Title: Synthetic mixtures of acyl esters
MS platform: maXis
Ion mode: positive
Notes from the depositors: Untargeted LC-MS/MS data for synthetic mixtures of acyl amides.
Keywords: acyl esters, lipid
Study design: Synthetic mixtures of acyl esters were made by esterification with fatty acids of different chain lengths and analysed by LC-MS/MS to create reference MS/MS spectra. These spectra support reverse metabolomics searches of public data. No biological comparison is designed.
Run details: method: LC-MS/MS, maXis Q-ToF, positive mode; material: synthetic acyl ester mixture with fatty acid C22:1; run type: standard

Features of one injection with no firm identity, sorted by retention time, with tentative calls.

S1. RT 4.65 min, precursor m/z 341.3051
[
    147.1159 <846> (C11H15+)
    148.1182 <183>
    149.1300 <329>
    151.1106 <244> (C10H15O+)
    151.1475 <218> (C11H19+)
    153.1258 <115>
    161.1307 <592>
    162.1354 <86>
    163.1471 <345> (C12H19+)
    165.1269 <218> (C11H17O+)
    165.1650 <145>
    167.1465 <55>
    175.1468 <615> (C13H19+)
    179.1421 <155> (C12H19O+)
    179.1783 <82> (C13H23+)
    181.1583 <129> (C12H21O+)
    189.1628 <305>
    191.1795 <101>
    193.1577 <118>
    207.1741 <98>
    207.2090 <53>
    219.2088 <192>
    220.2130 <54>
    221.2243 <96>
    245.2257 <1000> (C18H29+ (C3H12O3 lost))
    246.2305 <251>
    263.2349 <428>
    264.2357 <95>
]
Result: Ion formula probably C21H41O3+. This ion alone may not settle the call.

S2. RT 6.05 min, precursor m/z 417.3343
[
    375.2873 <136> (C22H40NaO3+ (C3H6 lost))
    376.2893 <43>
    417.3350 <1000> (C25H46NaO3+ precursor)
]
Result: Ion formula probably C25H46NaO3+. This ion alone may not settle the call.

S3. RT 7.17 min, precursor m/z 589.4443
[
    197.0764 <8>
    251.1248 <146> (C12H20NaO4+)
    252.1266 <15>
    269.1386 <9> (C14H21O5+)
    323.2540 <9> (C18H36NaO3+)
    361.3086 <6>
    383.2865 <14>
    384.2928 <8>
    475.3755 <114>
    476.3790 <50>
    477.3801 <19>
    587.4100 <8>
    587.4890 <7>
    589.4427 <1000> (C34H62NaO6+ precursor)
]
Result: Likely formula C34H62O6 ([M+Na]+, ion C34H62NaO6+). This scan alone may not settle the call.

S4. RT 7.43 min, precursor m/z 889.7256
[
    239.0942 <23>
    305.2439 <32> (C18H34NaO2+)
    325.2123 <67> (C20H30NaO2+)
    341.0214 <21>
    359.0334 <25>
    533.3101 <21>
    587.5003 <167>
    588.5012 <124>
    605.5046 <38>
    607.4721 <193> (C40H63O4+)
    608.4697 <96>
    887.7674 <99>
    889.7239 <1000> (C56H98NaO6+ precursor)
]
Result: Ion formula probably C56H98NaO6+.

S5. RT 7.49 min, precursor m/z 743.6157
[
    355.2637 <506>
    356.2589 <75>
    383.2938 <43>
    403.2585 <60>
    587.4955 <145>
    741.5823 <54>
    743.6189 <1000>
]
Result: Formula candidates: C42H83N2O8+ (score 0.58, explains 89%). Assuming C42H83N2O8+: fragments: 587.4955 C33H67N2O6+, 403.2585 C23H35N2O4+, 383.2938 C26H39O2+, 356.2589 C23H34NO2+, 355.2637 C24H35O2+. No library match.

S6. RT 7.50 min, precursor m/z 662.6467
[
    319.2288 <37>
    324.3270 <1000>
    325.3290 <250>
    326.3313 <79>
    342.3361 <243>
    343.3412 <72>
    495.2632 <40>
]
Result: Formula candidates: C43H84NO3+ (score 0.36, explains 57%). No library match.

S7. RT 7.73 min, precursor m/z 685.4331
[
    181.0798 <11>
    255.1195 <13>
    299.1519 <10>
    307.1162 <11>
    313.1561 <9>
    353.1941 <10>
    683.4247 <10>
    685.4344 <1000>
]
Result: Ion formula probably C42H63NaO4P+. This ion alone may not settle the call.

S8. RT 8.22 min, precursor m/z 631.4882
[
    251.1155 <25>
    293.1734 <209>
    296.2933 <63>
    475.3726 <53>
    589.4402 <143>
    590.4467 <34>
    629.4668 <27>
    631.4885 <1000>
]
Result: Losses from the precursor: C3H6 to 589.4402. Formula candidates: C34H67N2O8+ (score 0.14, explains 91%). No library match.

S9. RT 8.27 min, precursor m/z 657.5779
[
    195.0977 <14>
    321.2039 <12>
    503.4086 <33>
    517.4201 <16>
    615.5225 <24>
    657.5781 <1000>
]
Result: Ion formula probably C41H78NaO4+. This ion alone may not settle the call.

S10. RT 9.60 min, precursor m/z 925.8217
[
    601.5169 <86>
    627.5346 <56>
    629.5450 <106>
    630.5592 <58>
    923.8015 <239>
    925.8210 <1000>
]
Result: Ion formula probably C60H109O6+.

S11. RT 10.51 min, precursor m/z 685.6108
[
    237.1099 <6> (C11H18NaO4+)
    265.1399 <5> (C13H22NaO4+)
    347.2914 <96> (C21H40NaO2+)
    348.2982 <26>
    361.3063 <21> (C22H42NaO2+)
    362.3130 <9>
    381.1892 <7>
    643.5681 <18>
    644.5734 <8>
    685.6108 <1000> (C43H82NaO4+ precursor)
]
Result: Likely formula C43H82O4 ([M+Na]+, ion C43H82NaO4+). Class: Fatty Acyls.
Possible structures for C43H82O4 [M+Na]+ (probability): 9-[(Z)-docos-13-enoyl]oxyhenicosanoic acid, CCCCCCCCC=CCCCCCCCCCCCC(=O)OC(CCCCCCCCCCCC)CCCCCCCC(=O)O 0.18 | 9-[(Z)-henicos-11-enoyl]oxydocosanoic acid, CCCCCCCCCC=CCCCCCCCCCC(=O)OC(CCCCCCCCCCCCC)CCCCCCCC(=O)O 0.15 | other 0.67

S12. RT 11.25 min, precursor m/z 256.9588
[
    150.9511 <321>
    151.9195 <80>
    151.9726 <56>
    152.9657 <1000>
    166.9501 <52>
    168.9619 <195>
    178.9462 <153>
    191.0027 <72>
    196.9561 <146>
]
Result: Likely inorganic or metal-containing ion.
